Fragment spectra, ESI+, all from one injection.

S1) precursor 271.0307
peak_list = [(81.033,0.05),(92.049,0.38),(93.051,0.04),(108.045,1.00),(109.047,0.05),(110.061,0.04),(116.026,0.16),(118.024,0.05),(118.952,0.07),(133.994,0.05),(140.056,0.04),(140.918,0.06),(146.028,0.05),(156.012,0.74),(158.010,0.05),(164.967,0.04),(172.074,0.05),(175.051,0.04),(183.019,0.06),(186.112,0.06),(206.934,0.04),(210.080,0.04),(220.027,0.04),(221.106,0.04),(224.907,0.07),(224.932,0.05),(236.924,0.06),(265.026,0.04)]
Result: [M+H]+ of C9H10N4O2S2; best candidate, uncertain: sulfamethizole, Cc1nnc(NS(=O)(=O)c2ccc(N)cc2)s1. This scan alone may not settle the call. Elutes at 157 s.
Assigned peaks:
92.049: C6H6N+ loss of C3H5N3O2S2
108.045: C6H6NO+ loss of C3H5N3OS2
156.012: C6H6NO2S+ loss of C3H5N3S
Possible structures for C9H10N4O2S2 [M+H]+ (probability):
sulfamethizole, Cc1nnc(NS(=O)(=O)c2ccc(N)cc2)s1: 51%
not listed: 49%

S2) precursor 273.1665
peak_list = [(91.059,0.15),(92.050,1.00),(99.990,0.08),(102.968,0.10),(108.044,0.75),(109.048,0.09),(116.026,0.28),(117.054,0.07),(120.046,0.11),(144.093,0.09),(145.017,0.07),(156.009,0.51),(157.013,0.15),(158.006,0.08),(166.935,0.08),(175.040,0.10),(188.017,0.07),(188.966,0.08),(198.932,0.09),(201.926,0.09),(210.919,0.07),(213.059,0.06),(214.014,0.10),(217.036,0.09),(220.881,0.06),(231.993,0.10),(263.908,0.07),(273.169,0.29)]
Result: No confident match or formula. Elutes at 166 s.

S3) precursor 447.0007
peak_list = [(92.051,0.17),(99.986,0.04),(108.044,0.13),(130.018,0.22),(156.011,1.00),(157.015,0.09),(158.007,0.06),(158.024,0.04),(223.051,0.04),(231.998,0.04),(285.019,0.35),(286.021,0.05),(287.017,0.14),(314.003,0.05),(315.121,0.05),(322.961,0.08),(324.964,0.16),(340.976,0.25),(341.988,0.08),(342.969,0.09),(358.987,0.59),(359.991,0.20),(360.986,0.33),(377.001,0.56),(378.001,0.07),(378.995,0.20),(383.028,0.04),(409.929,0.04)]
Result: Likely metal adduct ion. Elutes at 173 s.

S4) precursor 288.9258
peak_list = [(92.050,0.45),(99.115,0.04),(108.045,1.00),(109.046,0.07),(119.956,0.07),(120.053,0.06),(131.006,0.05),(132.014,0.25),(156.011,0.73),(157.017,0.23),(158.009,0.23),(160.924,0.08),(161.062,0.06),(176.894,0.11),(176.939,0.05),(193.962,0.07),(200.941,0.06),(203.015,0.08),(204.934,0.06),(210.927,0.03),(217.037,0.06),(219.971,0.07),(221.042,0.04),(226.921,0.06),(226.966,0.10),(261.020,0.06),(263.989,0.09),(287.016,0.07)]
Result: Not annotated. Elutes at 177 s.

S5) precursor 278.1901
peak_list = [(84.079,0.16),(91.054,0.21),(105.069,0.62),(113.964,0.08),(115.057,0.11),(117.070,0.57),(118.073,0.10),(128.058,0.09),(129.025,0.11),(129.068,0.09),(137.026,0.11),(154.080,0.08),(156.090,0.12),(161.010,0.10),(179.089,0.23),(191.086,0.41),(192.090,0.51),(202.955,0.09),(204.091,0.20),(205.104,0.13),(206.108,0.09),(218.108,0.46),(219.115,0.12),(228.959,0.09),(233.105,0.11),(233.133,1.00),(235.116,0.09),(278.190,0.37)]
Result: Composition C20H24N+; not identified further. Class: Dibenzocycloheptenes. This scan alone may not settle the call. Elutes at 223 s.
Assigned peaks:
91.054: C7H7+ loss of C13H17N
105.069: C8H9+ loss of C12H15N
117.070: C9H9+ loss of C11H15N
191.086: C15H11+ loss of C5H13N
218.108: C17H14+•
233.133: C18H17+ loss of C2H7N
278.190: precursor

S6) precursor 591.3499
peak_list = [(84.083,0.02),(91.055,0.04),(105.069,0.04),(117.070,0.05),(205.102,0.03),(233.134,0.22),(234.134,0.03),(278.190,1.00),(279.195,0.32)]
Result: Candidate ion formulas, none certain: C29H55N2O6S2+ (84% of fragment height). Elutes at 225 s.

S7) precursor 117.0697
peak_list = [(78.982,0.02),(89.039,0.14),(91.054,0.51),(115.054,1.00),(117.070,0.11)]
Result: Composition C9H9+; not identified further. Elutes at 226 s.

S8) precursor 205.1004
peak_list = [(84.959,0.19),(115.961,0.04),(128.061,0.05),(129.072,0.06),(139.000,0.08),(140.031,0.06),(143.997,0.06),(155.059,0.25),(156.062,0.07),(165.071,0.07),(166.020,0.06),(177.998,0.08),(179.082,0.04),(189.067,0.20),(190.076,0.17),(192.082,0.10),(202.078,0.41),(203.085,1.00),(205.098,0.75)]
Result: Candidate ion formulas, none certain: C16H13+ (25% of fragment height). Elutes at 227 s.

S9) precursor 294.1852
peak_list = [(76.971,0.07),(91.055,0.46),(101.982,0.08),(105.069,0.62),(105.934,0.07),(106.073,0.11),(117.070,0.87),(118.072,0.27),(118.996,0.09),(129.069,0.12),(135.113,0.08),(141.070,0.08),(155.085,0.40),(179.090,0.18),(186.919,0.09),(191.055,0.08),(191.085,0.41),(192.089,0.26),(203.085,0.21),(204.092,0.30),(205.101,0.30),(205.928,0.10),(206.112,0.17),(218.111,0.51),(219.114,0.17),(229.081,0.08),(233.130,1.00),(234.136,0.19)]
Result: Composition C20H24NO+; not identified further. This scan alone may not settle the call. Elutes at 231 s.

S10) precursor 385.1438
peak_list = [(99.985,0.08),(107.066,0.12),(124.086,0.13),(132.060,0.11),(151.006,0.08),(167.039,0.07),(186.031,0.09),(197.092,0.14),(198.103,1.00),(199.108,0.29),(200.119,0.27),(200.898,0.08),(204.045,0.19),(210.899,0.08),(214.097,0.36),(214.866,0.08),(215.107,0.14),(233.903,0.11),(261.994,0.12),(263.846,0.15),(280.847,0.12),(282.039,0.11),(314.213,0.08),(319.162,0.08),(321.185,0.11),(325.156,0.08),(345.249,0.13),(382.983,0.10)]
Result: Ion formula probably C18H21N6O2S+. Elutes at 233 s.
Assigned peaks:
99.985: C3H2NOS+
124.086: C6H10N3+
132.060: C4H10N3S+
151.006: C5H3N4S+
167.039: C6H7N4S+
198.103: C12H12N3+ loss of C6H9N3O2S
200.119: C12H14N3+ loss of C6H7N3O2S
214.097: C12H12N3O+ loss of C6H9N3OS

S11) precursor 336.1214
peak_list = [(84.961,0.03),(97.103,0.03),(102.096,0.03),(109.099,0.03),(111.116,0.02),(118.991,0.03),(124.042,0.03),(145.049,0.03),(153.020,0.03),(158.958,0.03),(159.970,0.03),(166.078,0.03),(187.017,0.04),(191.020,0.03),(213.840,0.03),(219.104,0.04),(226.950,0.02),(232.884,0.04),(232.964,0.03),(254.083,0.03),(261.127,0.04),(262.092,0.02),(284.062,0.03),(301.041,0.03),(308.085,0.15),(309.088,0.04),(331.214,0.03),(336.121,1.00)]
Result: Ion formula probably C18H19NNaO4+. This scan alone may not settle the call. Elutes at 319 s.

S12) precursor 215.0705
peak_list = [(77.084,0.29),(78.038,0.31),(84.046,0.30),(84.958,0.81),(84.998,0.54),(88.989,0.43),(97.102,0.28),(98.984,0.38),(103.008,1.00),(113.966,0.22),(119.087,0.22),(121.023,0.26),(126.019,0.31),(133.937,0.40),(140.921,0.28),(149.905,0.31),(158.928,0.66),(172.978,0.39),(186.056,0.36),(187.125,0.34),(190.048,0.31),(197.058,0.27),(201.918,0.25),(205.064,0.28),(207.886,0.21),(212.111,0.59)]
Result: Unassigned. Elutes at 321 s.

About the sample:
Instrument: maXis
Run type: pooled QC
Method: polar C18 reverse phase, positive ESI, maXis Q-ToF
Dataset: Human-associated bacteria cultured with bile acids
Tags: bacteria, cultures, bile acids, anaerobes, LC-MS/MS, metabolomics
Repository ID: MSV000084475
